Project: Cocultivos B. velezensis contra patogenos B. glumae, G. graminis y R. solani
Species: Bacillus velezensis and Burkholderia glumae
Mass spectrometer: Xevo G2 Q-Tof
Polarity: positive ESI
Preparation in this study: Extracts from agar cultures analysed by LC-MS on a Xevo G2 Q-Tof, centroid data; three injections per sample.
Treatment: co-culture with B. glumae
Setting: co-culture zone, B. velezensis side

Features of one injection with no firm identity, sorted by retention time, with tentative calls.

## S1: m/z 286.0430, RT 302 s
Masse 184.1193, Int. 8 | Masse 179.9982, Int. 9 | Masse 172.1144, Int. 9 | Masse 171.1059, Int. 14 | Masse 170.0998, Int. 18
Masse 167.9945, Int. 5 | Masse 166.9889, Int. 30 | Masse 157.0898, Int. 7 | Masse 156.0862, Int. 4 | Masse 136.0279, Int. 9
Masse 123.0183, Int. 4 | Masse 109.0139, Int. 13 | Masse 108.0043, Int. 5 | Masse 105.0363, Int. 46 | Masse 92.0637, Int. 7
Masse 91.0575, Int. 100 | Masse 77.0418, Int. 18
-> Ranked ion formulas (unconfirmed): C11H13ClN3O2S+, score 0.43.

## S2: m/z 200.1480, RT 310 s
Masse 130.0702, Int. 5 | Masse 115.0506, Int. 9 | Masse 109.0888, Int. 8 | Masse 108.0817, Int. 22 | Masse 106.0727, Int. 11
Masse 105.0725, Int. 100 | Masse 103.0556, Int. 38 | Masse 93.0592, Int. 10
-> Unknown.

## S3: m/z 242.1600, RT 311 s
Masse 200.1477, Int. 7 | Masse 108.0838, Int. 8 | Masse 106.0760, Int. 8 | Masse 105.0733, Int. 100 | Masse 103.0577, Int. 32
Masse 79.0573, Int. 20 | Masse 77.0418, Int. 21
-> Ranked ion formulas (unconfirmed): C13H24NOS+, score 0.16.
